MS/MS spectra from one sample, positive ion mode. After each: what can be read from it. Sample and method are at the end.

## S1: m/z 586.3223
+++ (> 50 %): 237.1485 [C14H21O3+] / 183.1016 [C10H15O3+] / 107.0856 [C8H11+] / 473.2561 / 145.1012 [C11H13+] / 111.0441 [C6H7O2+] / 109.0649 [C7H9O+] / 213.1113 [C11H17O4+] / 163.0754 [C10H11O2+]
++ (15–50 %): 157.0861 [C8H13O3+] / 125.0597 [C7H9O2+] / 153.0548 [C8H9O3+] / 167.0706 [C9H11O3+] / 131.0857 [C10H11+]
Annotation: Ion formula probably C29H48NO11+. Observed at 7.7 min.

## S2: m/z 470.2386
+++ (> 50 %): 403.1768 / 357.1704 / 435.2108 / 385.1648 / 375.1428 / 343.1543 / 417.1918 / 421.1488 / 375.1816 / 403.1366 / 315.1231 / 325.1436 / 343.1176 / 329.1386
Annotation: Composition C23H36NO9+; not identified further. Observed at 7.4 min.

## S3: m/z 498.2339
+++ (> 50 %): 431.1674 / 403.1767 / 385.1640 [C22H25O6+] / 463.1957 [C24H31O9+ (loss of H2O + NH3)] / 371.1489 [C21H23O6+] / 449.1822 [C23H29O9+ (loss of CH7NO)] / 109.0649 [C7H9O+] / 343.1544 / 325.1435 / 95.0492 [C6H7O+] / 353.1380 [C21H21O5+] / 413.1537 / 297.1482 / 357.1708 [C21H25O5+]
Annotation: Likely formula C24H32O10 ([M+NH4]+, ion C24H36NO10+). Observed at 7.5 min.

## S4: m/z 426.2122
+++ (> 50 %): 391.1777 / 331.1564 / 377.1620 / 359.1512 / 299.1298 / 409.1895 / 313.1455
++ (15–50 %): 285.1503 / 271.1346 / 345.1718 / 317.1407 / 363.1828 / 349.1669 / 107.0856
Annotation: Composition C21H32NO8+; not identified further. A better scan would help confirm this. Observed at 7.8 min.

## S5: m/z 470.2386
+++ (> 50 %): 435.2094 / 403.1763 [C22H27O7+ (loss of CH9NO2)] / 375.1814 [C21H27O6+ (loss of C2H9NO3)] / 375.1434 [C20H23O7+ (loss of C3H13NO2)] / 357.1705 [C21H25O5+] / 343.1546 [C20H23O5+] / 389.1971 [C22H29O6+ (loss of CH7NO3)] / 417.1901 [C23H29O7+ (loss of 2 H2O + NH3)] / 297.1486 / 421.1482 / 385.1649 [C22H25O6+ (loss of CH11NO3)] / 421.1975 / 283.1331 / 315.1227
Annotation: Composition C23H36NO9+; not identified further. Observed at 7.6 min.

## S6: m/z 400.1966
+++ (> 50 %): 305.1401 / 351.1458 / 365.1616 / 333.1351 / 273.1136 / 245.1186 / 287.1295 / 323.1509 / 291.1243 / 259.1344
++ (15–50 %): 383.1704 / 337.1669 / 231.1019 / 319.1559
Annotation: Composition C19H30NO8+; not identified further. A better scan would help confirm this. Observed at 7.5 min.

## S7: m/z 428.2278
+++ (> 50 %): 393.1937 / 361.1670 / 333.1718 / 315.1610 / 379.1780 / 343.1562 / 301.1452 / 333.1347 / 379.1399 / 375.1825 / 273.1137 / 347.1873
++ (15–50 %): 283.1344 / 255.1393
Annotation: Composition C21H34NO8+; not identified further. A better scan would help confirm this. Observed at 7.6 min.

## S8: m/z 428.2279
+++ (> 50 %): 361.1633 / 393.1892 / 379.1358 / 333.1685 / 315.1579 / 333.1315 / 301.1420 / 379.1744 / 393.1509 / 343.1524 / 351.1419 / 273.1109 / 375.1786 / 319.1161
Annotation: Likely formula C21H30O8 ([M+NH4]+, ion C21H34NO8+). Observed at 7.5 min.

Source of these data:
MS platform: Q Exactive
Study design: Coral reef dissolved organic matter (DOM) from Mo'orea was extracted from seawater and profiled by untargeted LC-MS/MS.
This injection: method: Q Exactive LC-MS/MS, PPL extract; run type: standard
Title: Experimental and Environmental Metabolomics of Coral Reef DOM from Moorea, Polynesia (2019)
